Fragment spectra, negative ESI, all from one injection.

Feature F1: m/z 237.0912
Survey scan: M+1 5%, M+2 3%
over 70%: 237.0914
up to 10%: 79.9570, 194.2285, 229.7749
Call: Tentatively 4-(2-Hydroxyethyl)-1-piperazineethanesulfonic acid, O=S(=O)(O)CCN1CCN(CCO)CC1 or a related isomer (C8H18N2O4S, [M-H]-). Observed at 78 s.
Structure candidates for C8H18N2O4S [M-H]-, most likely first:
  4-(2-Hydroxyethyl)-1-piperazineethanesulfonic acid, O=S(=O)(O)CCN1CCN(CCO)CC1, p=0.41
  Valiltramiprosate, CC(C)C(N)C(=O)NCCCS(=O)(=O)O, p=0.07
  not listed, p=0.52

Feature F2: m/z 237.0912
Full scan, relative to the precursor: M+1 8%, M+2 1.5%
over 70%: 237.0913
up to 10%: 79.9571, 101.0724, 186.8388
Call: Tentatively 4-(2-Hydroxyethyl)-1-piperazineethanesulfonic acid, O=S(=O)(O)CCN1CCN(CCO)CC1 or a related isomer (C8H18N2O4S, [M-H]-). Observed at 85 s.
Structure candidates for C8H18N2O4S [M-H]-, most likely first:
  4-(2-Hydroxyethyl)-1-piperazineethanesulfonic acid, O=S(=O)(O)CCN1CCN(CCO)CC1, p=0.47
  Valiltramiprosate, CC(C)C(N)C(=O)NCCCS(=O)(=O)O, p=0.07
  not listed, p=0.46
Peak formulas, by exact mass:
  101.0724: C4H9N2O- (loss of C4H8O3S)
  237.0913: precursor

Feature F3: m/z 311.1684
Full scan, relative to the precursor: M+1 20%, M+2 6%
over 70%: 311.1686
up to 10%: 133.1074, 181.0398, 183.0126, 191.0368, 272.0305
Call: Ion formula probably C17H27O3S-. Observed at 65 s.

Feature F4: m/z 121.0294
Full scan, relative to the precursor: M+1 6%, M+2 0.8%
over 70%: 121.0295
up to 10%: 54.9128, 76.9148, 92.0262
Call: Ion C7H5O2-, likely [M-H]- of C7H6O2; structure open. Observed at 50 s.

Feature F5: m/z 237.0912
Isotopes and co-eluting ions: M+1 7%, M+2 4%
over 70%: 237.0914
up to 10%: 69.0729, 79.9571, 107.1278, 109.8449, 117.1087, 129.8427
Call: Ion C8H17N2O4S-, likely [M-H]- of C8H18N2O4S; structure open. Observed at 70 s.

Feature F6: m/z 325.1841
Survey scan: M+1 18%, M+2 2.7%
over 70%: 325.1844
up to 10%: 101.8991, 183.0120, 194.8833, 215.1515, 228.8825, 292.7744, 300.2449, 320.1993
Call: Ion formula probably C18H29O3S-. Observed at 88 s.

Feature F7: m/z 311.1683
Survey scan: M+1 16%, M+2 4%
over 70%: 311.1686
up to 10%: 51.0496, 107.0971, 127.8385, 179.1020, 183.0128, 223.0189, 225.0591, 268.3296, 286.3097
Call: Ion formula probably C17H27O3S-. Observed at 80 s.

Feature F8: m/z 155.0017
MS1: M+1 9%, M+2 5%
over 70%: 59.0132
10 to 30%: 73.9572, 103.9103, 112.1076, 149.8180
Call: Low-mass fragments fit 59.0132 C2H3O2-. Ranked ion formulas (unconfirmed): C3H7O5S- (35% of fragment height). Observed at 63 s.

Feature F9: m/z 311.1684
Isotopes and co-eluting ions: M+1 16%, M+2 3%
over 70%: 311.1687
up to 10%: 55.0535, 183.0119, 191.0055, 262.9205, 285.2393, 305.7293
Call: [M-H]- of C17H28O3S; probably C11-LAS, CCCCCCC(CCCC)c1ccc(S(=O)(=O)O)cc1 or a near isomer. Observed at 88 s.

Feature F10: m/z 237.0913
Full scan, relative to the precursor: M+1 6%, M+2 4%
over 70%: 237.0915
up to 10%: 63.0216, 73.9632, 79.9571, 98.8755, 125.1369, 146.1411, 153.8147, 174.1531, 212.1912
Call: Ion C8H17N2O4S-, likely [M-H]- of C8H18N2O4S; structure open. Observed at 55 s.

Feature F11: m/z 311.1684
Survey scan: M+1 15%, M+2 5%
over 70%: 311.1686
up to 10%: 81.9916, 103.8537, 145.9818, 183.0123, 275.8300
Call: [M-H]- of C17H28O3S; probably C11-LAS, CCCCCCC(CCCC)c1ccc(S(=O)(=O)O)cc1 or a near isomer. Observed at 58 s.

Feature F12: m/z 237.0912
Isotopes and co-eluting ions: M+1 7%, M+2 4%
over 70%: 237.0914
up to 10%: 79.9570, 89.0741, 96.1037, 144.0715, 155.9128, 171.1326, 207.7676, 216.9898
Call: Ion formula probably C8H17N2O4S-. Observed at 63 s.

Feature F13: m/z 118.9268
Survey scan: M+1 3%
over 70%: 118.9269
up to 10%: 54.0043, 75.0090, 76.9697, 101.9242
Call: Likely inorganic or metal-containing ion. Observed at 57 s.

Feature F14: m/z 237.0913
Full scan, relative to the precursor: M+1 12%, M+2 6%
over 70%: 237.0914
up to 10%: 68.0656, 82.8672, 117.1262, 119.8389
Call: Ion formula probably C8H17N2O4S-. A better scan would help confirm this. Observed at 93 s.

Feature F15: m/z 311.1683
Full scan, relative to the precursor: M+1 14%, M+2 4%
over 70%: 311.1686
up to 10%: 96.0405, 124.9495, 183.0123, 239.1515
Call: Ion formula probably C17H27O3S-. Observed at 73 s.

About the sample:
Species: Mus musculus
Instrument: Thermo Exactive Plus Orbitrap
Study design: Mouse bone marrow-derived macrophages were stimulated with LPS, cystine starvation, or both to study a lytic cell death driven by innate immune signaling and metabolic disruption. Polar metabolites were profiled by untargeted HILIC LC-MS in positive and negative modes.
Treatment: cystine starvation plus LPS
Time: 9 h
Method: HILIC, negative mode
Material: bone marrow-derived macrophages
Genotype: wild type
Data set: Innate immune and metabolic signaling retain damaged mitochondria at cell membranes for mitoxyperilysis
